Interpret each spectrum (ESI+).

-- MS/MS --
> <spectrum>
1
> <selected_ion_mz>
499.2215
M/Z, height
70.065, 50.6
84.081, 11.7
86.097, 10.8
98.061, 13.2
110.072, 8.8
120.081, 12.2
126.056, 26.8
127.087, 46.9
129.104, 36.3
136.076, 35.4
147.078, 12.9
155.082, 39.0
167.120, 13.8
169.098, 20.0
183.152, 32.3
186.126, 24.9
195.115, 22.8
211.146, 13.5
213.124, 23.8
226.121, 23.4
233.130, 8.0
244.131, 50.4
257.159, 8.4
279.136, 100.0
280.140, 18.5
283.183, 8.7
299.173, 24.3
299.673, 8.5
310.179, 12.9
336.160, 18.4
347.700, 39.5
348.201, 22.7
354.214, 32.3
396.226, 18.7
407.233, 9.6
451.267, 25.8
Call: By mass alone: 136.076 C8H10NO+, 127.087 C6H11N2O+, 126.056 C6H8NO2+, 120.081 C8H10N+, 98.061 C5H8NO+, 86.097 C5H12N+, 84.081 C5H10N+, 70.065 C4H8N+. Often a marker: 136.076 (tyrosine immonium), 70.065 (proline immonium); isomers are possible. RT = 171 s

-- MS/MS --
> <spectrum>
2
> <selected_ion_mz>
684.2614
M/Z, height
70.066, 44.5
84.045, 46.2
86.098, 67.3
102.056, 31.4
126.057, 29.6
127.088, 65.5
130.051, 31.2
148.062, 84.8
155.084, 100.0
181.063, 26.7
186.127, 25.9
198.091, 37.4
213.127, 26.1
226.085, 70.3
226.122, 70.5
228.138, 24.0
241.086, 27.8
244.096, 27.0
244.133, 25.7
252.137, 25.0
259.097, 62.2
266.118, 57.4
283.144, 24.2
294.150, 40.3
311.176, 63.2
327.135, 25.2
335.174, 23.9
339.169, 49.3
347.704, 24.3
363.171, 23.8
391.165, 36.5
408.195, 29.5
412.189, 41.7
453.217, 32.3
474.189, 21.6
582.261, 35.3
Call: By mass alone: 102.056 C4H8NO2+, 84.045 C4H6NO+, 70.066 C4H8N+. Often a marker: 84.045 (glutamate or glutamine fragment), 70.066 (proline immonium); isomers are possible. RT = 179 s

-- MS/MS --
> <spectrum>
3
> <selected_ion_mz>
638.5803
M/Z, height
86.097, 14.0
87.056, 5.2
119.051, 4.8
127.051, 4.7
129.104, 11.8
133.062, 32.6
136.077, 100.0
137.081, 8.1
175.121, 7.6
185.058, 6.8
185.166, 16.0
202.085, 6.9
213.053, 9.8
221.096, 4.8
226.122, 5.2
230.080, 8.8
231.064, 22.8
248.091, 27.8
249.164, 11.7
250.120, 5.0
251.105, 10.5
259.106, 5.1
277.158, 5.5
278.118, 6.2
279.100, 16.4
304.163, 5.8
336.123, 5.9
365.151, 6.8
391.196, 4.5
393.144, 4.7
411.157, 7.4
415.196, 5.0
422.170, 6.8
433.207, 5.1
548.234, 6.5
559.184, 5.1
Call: By mass alone: 136.077 C8H10NO+, 87.056 C3H7N2O+, 86.097 C5H12N+. Often a marker: 136.077 (tyrosine immonium); isomers are possible. RT = 196 s

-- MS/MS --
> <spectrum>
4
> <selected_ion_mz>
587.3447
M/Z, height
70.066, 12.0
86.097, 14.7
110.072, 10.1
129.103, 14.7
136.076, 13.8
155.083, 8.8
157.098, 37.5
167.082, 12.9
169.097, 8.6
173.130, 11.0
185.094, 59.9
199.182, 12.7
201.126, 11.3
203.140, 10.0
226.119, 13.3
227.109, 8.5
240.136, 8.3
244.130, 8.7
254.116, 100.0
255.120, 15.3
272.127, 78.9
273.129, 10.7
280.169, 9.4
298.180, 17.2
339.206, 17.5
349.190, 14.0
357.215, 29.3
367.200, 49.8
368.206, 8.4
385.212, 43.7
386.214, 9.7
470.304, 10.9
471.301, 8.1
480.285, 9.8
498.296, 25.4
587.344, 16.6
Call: Best ion formula, uncertain: C26H47N6O9+. A better scan would help confirm this. Confidence 0.69. RT = 198 s.
Fragment ions: 70.066 = C4H8N+ | 86.097 = C5H12N+ | 110.072 = C5H8N3+ | 136.076 = C8H10NO+ | 167.082 = C8H11N2O2+ | 169.097 = C8H13N2O2+ | 185.094 = C11H11N3+• | 201.126 = C12H15N3+• | 203.140 = C9H19N2O3+ | 226.119 = C10H16N3O3+ | 280.169 = C19H22NO+ | 298.180 = C19H24NO2+ | 339.206 = C18H29NO5+• | 349.190 = C19H27NO5+• | 385.212 = C19H31NO7+• | 471.301 = C19H43N4O9+ loss of C7H4N2 | 480.285 = C23H38N5O6+ loss of C3H9NO3 | 587.344 = C26H47N6O9+ precursor

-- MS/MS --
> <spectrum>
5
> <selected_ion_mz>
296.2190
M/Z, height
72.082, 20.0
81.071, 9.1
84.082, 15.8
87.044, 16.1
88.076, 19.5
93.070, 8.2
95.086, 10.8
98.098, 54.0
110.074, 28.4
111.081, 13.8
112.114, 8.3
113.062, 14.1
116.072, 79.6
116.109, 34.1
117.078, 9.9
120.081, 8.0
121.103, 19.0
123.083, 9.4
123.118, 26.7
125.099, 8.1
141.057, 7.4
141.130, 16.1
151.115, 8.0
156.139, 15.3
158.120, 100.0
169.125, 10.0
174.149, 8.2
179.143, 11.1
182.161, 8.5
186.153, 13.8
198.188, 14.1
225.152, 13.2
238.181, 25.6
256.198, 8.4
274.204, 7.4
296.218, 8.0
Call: By mass alone: 174.149 C9H20NO2+, 156.139 C9H18NO+, 95.086 C7H11+, 93.070 C7H9+, 88.076 C4H10NO+, 87.044 C4H7O2+. RT = 178 s

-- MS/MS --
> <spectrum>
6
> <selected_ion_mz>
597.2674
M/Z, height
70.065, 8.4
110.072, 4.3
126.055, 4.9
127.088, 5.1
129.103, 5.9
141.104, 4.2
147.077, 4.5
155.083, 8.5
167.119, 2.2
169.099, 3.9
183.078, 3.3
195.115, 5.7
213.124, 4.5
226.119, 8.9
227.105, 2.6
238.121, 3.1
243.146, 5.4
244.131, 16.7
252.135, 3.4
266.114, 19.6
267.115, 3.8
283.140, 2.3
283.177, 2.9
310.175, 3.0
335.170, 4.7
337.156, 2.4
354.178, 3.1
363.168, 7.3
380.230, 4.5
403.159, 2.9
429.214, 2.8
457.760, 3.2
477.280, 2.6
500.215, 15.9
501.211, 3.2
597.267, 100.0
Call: By mass alone: 167.119 C9H15N2O+, 70.065 C4H8N+. Often a marker: 70.065 (proline immonium); isomers are possible. RT = 170 s

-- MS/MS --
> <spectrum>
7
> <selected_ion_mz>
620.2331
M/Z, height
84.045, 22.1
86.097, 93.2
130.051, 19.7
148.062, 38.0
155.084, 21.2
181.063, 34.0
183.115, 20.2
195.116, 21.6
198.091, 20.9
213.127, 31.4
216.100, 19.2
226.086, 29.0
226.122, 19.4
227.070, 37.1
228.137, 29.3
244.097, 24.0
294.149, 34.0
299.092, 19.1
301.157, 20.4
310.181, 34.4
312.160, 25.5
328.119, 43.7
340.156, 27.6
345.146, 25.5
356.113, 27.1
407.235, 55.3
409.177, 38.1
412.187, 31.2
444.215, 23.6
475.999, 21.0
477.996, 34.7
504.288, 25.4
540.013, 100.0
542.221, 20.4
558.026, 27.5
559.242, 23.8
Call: By mass alone: 86.097 C5H12N+, 84.045 C4H6NO+. Often a marker: 86.097 (leucine or isoleucine immonium), 84.045 (glutamate or glutamine fragment); isomers are possible. RT = 177 s

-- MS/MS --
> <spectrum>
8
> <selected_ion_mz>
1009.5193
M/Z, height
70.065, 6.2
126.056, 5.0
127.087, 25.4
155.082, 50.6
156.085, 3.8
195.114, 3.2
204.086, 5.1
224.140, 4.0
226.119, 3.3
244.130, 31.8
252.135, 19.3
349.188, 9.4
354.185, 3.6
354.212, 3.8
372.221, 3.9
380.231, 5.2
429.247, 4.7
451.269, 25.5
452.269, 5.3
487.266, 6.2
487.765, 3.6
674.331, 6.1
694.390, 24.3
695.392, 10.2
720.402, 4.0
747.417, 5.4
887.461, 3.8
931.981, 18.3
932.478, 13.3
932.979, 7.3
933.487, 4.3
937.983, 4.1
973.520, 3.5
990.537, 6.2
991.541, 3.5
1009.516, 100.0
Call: By mass alone: 127.087 C6H11N2O+, 126.056 C6H8NO2+, 70.065 C4H8N+. RT = 167 s

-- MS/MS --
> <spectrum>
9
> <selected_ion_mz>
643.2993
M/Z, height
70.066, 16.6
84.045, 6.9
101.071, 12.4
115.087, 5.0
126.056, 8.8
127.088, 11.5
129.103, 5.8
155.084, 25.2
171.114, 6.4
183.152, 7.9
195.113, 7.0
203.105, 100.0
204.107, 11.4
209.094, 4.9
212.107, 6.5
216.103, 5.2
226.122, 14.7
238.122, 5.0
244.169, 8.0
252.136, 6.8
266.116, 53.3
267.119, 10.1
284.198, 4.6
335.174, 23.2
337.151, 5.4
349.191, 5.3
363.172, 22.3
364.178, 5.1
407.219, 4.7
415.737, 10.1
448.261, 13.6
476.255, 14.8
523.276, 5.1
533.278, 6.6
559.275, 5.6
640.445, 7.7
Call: By mass alone: 126.056 C6H8NO2+, 115.087 C5H11N2O+, 101.071 C4H9N2O+, 84.045 C4H6NO+, 70.066 C4H8N+. Often a marker: 70.066 (proline immonium); isomers are possible. RT = 185 s

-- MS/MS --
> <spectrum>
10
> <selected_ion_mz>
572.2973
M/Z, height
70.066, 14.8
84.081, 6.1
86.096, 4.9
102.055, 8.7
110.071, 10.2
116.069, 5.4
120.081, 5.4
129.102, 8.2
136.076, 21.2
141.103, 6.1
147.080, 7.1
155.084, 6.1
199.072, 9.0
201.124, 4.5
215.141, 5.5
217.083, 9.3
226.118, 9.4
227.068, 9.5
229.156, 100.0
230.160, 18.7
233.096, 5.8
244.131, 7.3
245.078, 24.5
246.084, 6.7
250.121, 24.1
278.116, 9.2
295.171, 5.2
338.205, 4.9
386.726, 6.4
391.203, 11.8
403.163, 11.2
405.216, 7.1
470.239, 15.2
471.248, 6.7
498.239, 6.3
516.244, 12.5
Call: By mass alone: 141.103 C7H13N2O+, 136.076 C8H10NO+, 120.081 C8H10N+, 102.055 C4H8NO2+, 84.081 C5H10N+, 70.066 C4H8N+. Often a marker: 136.076 (tyrosine immonium); isomers are possible. RT = 195 s

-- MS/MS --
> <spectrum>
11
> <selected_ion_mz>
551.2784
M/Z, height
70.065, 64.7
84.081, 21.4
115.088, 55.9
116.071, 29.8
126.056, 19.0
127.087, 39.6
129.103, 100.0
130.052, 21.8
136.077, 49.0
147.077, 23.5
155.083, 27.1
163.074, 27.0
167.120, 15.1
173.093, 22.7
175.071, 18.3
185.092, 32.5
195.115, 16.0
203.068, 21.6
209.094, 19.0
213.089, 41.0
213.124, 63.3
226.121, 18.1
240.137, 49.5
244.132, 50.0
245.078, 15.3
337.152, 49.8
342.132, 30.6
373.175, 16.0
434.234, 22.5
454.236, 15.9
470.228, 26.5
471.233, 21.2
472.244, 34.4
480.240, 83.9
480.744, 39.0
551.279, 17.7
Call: By mass alone: 127.087 C6H11N2O+, 126.056 C6H8NO2+, 116.071 C5H10NO2+, 84.081 C5H10N+, 70.065 C4H8N+. Often a marker: 84.081 (lysine or pipecolate immonium), 70.065 (proline immonium); isomers are possible. RT = 173 s

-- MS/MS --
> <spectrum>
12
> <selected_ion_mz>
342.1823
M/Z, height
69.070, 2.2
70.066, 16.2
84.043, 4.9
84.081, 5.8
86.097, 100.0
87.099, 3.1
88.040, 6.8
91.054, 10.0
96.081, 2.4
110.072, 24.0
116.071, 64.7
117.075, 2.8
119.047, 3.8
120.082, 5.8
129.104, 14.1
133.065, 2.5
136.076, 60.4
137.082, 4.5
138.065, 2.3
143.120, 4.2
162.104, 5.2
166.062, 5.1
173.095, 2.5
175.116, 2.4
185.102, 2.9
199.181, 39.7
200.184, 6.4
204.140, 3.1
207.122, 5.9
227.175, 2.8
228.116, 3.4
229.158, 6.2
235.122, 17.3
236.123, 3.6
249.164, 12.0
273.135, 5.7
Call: By mass alone: 136.076 C8H10NO+, 120.082 C8H10N+, 116.071 C5H10NO2+, 91.054 C7H7+, 88.040 C3H6NO2+, 86.097 C5H12N+, 84.081 C5H10N+, 70.066 C4H8N+. Often a marker: 136.076 (tyrosine immonium), 86.097 (leucine or isoleucine immonium), 70.066 (proline immonium); isomers are possible. Ranked ion formulas (unconfirmed): C19H24N3O3+, score 0.37. RT = 175 s

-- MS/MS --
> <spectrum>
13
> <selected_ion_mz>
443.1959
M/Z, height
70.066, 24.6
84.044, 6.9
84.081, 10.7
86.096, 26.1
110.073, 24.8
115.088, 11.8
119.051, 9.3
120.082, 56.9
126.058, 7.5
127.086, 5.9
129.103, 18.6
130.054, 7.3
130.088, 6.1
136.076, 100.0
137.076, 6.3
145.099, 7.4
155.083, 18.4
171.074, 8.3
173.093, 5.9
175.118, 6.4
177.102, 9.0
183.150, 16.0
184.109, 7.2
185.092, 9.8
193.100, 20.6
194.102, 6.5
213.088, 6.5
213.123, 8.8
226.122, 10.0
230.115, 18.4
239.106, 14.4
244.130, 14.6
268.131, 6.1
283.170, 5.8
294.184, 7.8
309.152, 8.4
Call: By mass alone: 136.076 C8H10NO+, 86.096 C5H12N+, 84.081 C5H10N+, 84.044 C4H6NO+, 70.066 C4H8N+. Often a marker: 136.076 (tyrosine immonium), 86.096 (leucine or isoleucine immonium), 70.066 (proline immonium); isomers are possible. RT = 174 s

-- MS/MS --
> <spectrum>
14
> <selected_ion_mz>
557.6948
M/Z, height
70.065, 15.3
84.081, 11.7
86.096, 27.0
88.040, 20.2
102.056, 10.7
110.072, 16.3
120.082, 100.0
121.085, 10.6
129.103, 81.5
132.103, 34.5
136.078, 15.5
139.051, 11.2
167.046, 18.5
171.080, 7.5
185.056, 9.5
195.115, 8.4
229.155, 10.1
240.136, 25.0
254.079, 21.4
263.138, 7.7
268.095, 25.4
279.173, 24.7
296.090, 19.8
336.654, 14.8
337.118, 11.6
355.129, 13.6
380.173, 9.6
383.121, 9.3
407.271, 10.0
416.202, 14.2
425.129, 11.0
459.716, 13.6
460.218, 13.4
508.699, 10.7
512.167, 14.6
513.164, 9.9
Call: Neutral losses: H3PO4 to 459.716. By mass alone: 120.082 C8H10N+, 102.056 C4H8NO2+, 88.040 C3H6NO2+, 86.096 C5H12N+, 84.081 C5H10N+, 70.065 C4H8N+. Often a marker: 120.082 (phenylalanine immonium), 86.096 (leucine or isoleucine immonium), 70.065 (proline immonium); isomers are possible. RT = 203 s

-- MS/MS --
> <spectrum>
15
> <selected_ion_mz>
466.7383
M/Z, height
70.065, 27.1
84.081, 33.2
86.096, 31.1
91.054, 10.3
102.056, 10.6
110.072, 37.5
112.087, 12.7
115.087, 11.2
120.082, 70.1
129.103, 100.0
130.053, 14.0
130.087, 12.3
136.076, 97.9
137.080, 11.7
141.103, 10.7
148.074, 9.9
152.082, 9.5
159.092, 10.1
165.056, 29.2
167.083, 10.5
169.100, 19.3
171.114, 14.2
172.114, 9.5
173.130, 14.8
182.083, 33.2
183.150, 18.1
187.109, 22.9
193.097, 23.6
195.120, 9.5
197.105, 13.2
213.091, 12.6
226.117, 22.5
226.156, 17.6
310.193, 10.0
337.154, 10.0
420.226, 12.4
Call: By mass alone: 159.092 C10H11N2+, 152.082 C7H10N3O+, 141.103 C7H13N2O+, 136.076 C8H10NO+, 115.087 C5H11N2O+, 112.087 C5H10N3+, 102.056 C4H8NO2+, 91.054 C7H7+, 86.096 C5H12N+, 84.081 C5H10N+, 70.065 C4H8N+. Often a marker: 136.076 (tyrosine immonium), 86.096 (leucine or isoleucine immonium), 84.081 (lysine or pipecolate immonium); isomers are possible. RT = 201 s

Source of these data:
Organism or sample type: Homo sapiens
Instrument: maXis
Preparation in this study: Saliva extracted with standard methanol extraction; C18 reversed-phase UHPLC, Bruker maXis Impact, positive mode LC-MS/MS, 12 min gradient.
Time: time point 6
Extract: methanol
Material: saliva
Study: SEED - Saliva Metabolomics
